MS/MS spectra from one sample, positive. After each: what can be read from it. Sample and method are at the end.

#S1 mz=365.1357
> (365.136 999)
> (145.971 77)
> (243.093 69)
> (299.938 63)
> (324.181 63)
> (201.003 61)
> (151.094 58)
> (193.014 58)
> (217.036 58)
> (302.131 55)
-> Ion formula probably C20H22NaO5+. A better scan would help confirm this. Elutes at 542 s.

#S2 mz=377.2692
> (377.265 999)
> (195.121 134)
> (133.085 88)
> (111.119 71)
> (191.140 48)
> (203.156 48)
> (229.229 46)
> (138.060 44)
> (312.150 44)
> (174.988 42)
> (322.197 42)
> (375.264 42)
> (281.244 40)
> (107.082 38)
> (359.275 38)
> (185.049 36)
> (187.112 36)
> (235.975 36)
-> Ion formula probably C21H38NaO4+. This ion alone may not settle the call. Elutes at 413 s.

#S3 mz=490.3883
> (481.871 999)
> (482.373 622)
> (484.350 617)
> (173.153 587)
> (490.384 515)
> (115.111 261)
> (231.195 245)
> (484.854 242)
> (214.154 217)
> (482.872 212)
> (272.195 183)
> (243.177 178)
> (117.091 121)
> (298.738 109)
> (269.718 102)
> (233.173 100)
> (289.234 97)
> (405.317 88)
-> Ion formula probably C30H52NO4+. A better scan would help confirm this. Some main peaks are unassigned, so the spectrum may be mixed. Elutes at 484 s.

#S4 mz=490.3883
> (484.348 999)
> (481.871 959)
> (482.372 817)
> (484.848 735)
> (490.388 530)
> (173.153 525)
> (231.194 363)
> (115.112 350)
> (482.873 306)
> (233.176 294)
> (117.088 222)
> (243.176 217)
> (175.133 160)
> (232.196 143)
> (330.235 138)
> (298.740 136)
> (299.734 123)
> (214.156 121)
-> Ion formula probably C30H52NO4+. A better scan would help confirm this. Some main peaks are unassigned, so the spectrum may be mixed. Elutes at 483 s.

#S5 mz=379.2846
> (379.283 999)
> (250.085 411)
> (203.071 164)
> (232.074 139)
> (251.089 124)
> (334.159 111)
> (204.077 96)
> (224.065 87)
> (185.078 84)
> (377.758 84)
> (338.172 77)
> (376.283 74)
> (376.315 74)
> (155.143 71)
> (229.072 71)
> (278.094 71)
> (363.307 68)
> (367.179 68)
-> Composition C21H40NaO4+; not identified further. This ion alone may not settle the call. Elutes at 440 s.

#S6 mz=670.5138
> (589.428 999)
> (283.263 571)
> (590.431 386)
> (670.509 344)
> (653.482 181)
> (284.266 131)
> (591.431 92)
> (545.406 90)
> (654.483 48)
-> [M+NH4]+ of C34H68O11; a weak lead is CCCCCCCCCCCCCCCC(=O)OCCOCCOCCOCCOCCOCCOCCOCCOCCO or something close to it. A better scan would help confirm this. Elutes at 453 s.
Peak formulas, by exact mass: 670.509 = C34H72NO11+ precursor; 653.482 = C34H69O11+ (loss of NH3); 589.428 = C32H61O9+ (loss of C2H11NO2); 283.263 = C18H35O2+
Candidates for C34H68O11 [M+NH4]+, with the chance of each: CCCCCCCCCCCCCCCC(=O)OCCOCCOCCOCCOCCOCCOCCOCCOCCO 0.50; not listed 0.50

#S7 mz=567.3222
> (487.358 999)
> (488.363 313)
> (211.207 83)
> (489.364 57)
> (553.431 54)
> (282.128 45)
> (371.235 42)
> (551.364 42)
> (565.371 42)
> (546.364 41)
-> [M+Na]+ of C25H52O10S; a weak lead is CCCCCCCCCCCCCOCCOCCOCCOCCOCCOCCOS(=O)(=O)O or something close to it. Class: Organic sulfuric acids and derivatives. Elutes at 418 s.
Peak formulas, by exact mass: 487.358 = C25H52NaO7+ (loss of SO3); 211.207 = C14H27O+
Candidates for C25H52O10S [M+Na]+, with the chance of each: CCCCCCCCCCCCCOCCOCCOCCOCCOCCOCCOS(=O)(=O)O 0.59; not listed 0.41

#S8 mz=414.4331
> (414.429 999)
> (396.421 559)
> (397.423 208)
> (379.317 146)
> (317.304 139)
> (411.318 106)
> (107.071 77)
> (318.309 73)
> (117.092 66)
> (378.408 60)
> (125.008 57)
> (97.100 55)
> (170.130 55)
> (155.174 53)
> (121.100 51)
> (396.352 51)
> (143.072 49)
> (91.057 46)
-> Ion formula probably C26H56NO2+. A better scan would help confirm this. Elutes at 461 s.
Peak formulas, by exact mass: 414.429 = C26H56NO2+ precursor; 396.421 = C26H54NO+ (loss of H2O); 378.408 = C26H52N+ (loss of 2 H2O); 121.100 = C9H13+; 117.092 = C6H13O2+; 97.100 = C7H13+

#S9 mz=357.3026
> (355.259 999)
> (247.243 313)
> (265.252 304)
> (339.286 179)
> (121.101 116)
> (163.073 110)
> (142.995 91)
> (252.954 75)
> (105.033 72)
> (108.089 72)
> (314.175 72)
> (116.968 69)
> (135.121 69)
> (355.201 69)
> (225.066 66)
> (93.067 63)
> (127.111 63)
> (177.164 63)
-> Ion formula probably C21H41O4+. A better scan would help confirm this. Elutes at 436 s.

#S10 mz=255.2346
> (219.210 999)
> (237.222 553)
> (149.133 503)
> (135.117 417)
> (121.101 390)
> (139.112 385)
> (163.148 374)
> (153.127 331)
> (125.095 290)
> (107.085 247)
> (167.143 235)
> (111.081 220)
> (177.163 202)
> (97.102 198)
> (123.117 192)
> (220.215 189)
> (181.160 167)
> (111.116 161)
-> Ion formula probably C16H31O2+. Elutes at 432 s.
Peak formulas, by exact mass: 237.222 = C16H29O+ (loss of H2O); 219.210 = C16H27+ (loss of 2 H2O); 177.163 = C13H21+ (loss of C3H10O2); 167.143 = C11H19O+ (loss of C5H12O); 153.127 = C10H17O+; 139.112 = C9H15O+; 135.117 = C10H15+; 125.095 = C8H13O+; 123.117 = C9H15+; 121.101 = C9H13+; 111.116 = C8H15+; 111.081 = C7H11O+; 107.085 = C8H11+; 97.102 = C7H13+

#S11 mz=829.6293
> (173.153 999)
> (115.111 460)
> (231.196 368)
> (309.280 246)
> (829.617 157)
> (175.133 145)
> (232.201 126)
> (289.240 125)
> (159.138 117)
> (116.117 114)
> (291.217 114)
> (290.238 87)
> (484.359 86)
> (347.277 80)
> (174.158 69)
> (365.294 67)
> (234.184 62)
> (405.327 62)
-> Ion C43H89O14+, likely [M+H]+ of C43H88O14; structure open. Class: Organooxygen compounds. Elutes at 457 s.
Peak formulas, by exact mass: 829.617 = C43H89O14+ precursor; 347.277 = C19H39O5+; 309.280 = C20H37O2+; 291.217 = C15H31O5+; 231.196 = C13H27O3+; 175.133 = C9H19O3+; 173.153 = C10H21O2+; 159.138 = C9H19O2+; 115.111 = C7H15O+
Candidates for C43H88O14 [M+H]+, with the chance of each: CCCCOC(C)COC(C)COC(C)COC(C)COC(C)COC(C)COC(C)COC(C)COC(C)COC(C)COC(C)COC(C)COC(C)CO 0.18; CCCCOCC(C)OCC(C)OCC(C)OCC(C)OCC(C)OCC(C)OCC(C)OCC(C)OCC(C)OCC(C)OCC(C)OCC(C)OCC(C)O (in silico) 0.08; CCCCOCCCOCCCOCCCOCCCOCCCOCCCOCCCOCCCOCCCOCCCOCCCOCCCOCCCO 0.05; not listed 0.69

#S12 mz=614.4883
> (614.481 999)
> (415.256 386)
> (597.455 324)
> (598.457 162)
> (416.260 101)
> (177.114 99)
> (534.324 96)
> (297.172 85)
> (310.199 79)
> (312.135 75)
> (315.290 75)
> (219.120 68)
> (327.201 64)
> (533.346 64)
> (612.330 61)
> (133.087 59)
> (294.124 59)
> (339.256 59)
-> Ion formula probably C31H68NO10+. A better scan would help confirm this. Elutes at 410 s.

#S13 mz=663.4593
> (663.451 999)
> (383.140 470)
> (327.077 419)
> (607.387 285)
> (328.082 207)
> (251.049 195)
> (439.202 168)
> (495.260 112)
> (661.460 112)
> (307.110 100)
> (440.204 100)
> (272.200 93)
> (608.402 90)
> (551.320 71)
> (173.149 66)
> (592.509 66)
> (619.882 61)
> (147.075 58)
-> Ion formula probably C42H64O4P+. Elutes at 523 s.
Peak formulas, by exact mass: 663.451 = C42H64O4P+ precursor; 607.387 = C38H56O4P+ (loss of C4H8); 551.320 = C34H48O4P+; 495.260 = C30H40O4P+; 439.202 = C26H32O4P+; 383.140 = C22H24O4P+
Candidates for C42H63O4P [M+H]+, with the chance of each: Tris(2,4-di-tert-butylphenyl)phosphate, CC(C)(C)c1ccc(OP(=O)(Oc2ccc(C(C)(C)C)cc2C(C)(C)C)Oc2ccc(C(C)(C)C)cc2C(C)(C)C)c(C(C)(C)C)c1 0.14; not listed 0.86

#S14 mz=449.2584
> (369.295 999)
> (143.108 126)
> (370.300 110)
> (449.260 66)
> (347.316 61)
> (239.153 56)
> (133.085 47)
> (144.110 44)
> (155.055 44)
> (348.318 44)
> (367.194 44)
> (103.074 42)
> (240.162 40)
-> [M+Na]+ of C20H42O7S; a weak lead is 2-[2-(2-tetradecoxyethoxy)ethoxy]ethyl hydrogen sulfate, CCCCCCCCCCCCCCOCCOCCOCCOS(=O)(=O)O or something close to it. A better scan would help confirm this. Elutes at 438 s.
Peak formulas, by exact mass: 369.295 = C20H42NaO4+ (loss of SO3); 155.055 = C4H11O6+; 133.085 = C6H13O3+; 103.074 = C5H11O2+
Candidates for C20H42O7S [M+Na]+, with the chance of each: 2-[2-(2-tetradecoxyethoxy)ethoxy]ethyl hydrogen sulfate, CCCCCCCCCCCCCCOCCOCCOCCOS(=O)(=O)O 0.67; not listed 0.33

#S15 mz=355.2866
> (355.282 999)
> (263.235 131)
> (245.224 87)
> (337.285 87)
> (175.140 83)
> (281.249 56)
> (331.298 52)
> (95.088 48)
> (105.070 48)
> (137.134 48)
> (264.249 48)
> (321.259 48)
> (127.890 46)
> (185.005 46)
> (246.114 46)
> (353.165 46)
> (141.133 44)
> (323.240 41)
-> Composition C21H39O4+; not identified further. A better scan would help confirm this. Elutes at 415 s.

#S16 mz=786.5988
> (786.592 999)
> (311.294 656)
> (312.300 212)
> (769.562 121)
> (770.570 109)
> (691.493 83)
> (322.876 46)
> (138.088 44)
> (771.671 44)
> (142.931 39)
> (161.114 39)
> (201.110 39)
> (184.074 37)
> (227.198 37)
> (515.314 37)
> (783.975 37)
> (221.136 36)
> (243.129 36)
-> Ion C40H84NO13+, likely [M+NH4]+ of C40H80O13; structure open. A better scan would help confirm this. Elutes at 485 s.
Peak formulas, by exact mass: 786.592 = C40H84NO13+ precursor; 769.562 = C40H81O13+ (loss of NH3); 691.493 = C37H71O11+ (loss of C3H13NO2); 311.294 = C20H39O2+; 227.198 = C14H27O2+; 221.136 = C10H21O5+; 201.110 = C10H17O4+; 184.074 = C12H10NO+; 161.114 = C8H17O3+
Candidates for C40H80O13 [M+NH4]+, with the chance of each: CCCCCCCCCCCCCCCCCC(=O)OCCOCCOCCOCCOCCOCCOCCOCCOCCOCCOCCO 0.33; not listed 0.67

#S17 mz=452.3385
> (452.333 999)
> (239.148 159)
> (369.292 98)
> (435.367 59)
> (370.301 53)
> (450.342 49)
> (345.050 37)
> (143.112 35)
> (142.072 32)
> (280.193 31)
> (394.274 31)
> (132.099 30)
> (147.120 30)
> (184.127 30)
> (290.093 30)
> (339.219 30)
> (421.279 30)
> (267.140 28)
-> Ion formula probably C24H47NNaO5+. This ion alone may not settle the call. Elutes at 439 s.

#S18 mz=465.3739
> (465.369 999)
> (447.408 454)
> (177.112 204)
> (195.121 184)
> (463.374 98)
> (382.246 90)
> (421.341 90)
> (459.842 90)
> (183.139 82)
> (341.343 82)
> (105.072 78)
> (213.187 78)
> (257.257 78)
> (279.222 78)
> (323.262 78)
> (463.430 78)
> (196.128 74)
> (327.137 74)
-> Ion formula probably C30H50NaO2+. This ion alone may not settle the call. Elutes at 516 s.

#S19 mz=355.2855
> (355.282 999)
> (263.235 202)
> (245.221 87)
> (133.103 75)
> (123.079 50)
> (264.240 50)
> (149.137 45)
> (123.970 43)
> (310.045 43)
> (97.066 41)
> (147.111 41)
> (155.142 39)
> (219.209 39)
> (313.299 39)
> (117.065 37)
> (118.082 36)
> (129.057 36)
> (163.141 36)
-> Tentatively the lipid MG 18:2 (C21H38O4, [M+H]+). Elutes at 422 s.

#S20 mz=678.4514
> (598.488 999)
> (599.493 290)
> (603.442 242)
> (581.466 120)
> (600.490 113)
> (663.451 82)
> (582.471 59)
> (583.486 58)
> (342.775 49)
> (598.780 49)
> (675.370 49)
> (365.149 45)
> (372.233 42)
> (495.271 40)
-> Ion formula probably C31H68NO12S+. This ion alone may not settle the call. Elutes at 493 s.

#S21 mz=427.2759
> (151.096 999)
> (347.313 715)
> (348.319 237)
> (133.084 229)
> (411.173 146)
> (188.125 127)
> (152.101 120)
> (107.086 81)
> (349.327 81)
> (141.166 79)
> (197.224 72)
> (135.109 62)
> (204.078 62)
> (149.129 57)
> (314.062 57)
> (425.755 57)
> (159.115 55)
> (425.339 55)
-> Ion C20H43O7S+, likely [M+H]+ of C20H42O7S; structure open. A better scan would help confirm this. Elutes at 435 s.
Peak formulas, by exact mass: 347.313 = C20H43O4+ (loss of SO3); 197.224 = C14H29+; 159.115 = C12H15+; 151.096 = C6H15O4+; 133.084 = C6H13O3+; 107.086 = C8H11+
Candidates for C20H42O7S [M+H]+, with the chance of each: 2-[2-(2-tetradecoxyethoxy)ethoxy]ethyl hydrogen sulfate, CCCCCCCCCCCCCCOCCOCCOCCOS(=O)(=O)O 0.50; not listed 0.50

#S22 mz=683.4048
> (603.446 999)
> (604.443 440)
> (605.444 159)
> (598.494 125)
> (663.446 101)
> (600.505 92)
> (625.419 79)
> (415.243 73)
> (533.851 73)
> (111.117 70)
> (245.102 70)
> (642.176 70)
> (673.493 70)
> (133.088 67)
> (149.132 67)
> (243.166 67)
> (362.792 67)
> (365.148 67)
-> Ion C31H64NaO12S+, likely [M+Na]+ of C31H64O12S; structure open. A better scan would help confirm this. Elutes at 494 s.
Peak formulas, by exact mass: 625.419 = C31H61O12+ (loss of H3NaS); 603.446 = C31H64NaO9+ (loss of SO3); 415.243 = C20H40NaO5S+; 245.102 = C11H17O6+; 149.132 = C11H17+; 111.117 = C8H15+
Candidates for C31H64O12S [M+Na]+, with the chance of each: CCCCCCCCCCCCCCCOCCOCCOCCOCCOCCOCCOCCOCCOS(=O)(=O)O (in silico) 0.15; not listed 0.85

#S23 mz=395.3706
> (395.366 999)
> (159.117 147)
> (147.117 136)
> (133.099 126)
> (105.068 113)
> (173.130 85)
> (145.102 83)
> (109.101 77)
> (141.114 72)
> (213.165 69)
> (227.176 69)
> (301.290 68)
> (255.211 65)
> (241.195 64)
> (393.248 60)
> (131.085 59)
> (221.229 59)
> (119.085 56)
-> Ion C29H47+, likely [M+H-2H2O]+ of C29H50O2; structure open. A better scan would help confirm this. Elutes at 428 s.
Peak formulas, by exact mass: 395.366 = C29H47+ precursor; 301.290 = C22H37+ (loss of C7H10); 255.211 = C19H27+; 241.195 = C18H25+; 227.176 = C17H23+; 213.165 = C16H21+; 173.130 = C13H17+; 159.117 = C12H15+; 147.117 = C11H15+; 145.102 = C11H13+; 133.099 = C10H13+; 131.085 = C10H11+; 119.085 = C9H11+; 109.101 = C8H13+; 105.068 = C8H9+

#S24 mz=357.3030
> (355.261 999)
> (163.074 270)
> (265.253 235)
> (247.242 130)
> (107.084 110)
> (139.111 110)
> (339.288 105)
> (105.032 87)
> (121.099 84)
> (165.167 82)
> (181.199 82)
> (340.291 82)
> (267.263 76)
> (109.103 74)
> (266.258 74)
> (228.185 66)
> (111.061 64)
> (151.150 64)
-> Ion formula probably C21H41O4+. A better scan would help confirm this. Some main peaks are unassigned, so the spectrum may be mixed. Elutes at 435 s.

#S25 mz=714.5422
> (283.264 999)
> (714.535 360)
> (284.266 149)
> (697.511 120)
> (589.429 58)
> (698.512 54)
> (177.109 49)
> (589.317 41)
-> [M+NH4]+ of C36H72O12; a weak lead is CCCCCCCCCCCCCCCC(=O)OCCOCCOCCOCCOCCOCCOCCOCCOCCOCCO or something close to it. A better scan would help confirm this. Elutes at 452 s.
Peak formulas, by exact mass: 714.535 = C36H76NO12+ precursor; 697.511 = C36H73O12+ (loss of NH3); 283.264 = C18H35O2+
Candidates for C36H72O12 [M+NH4]+, with the chance of each: CCCCCCCCCCCCCCCC(=O)OCCOCCOCCOCCOCCOCCOCCOCCOCCOCCO 0.52; not listed 0.48

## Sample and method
Species: Homo sapiens
Mass spectrometer: maXis
Sample metadata: material: skin swab
Dataset: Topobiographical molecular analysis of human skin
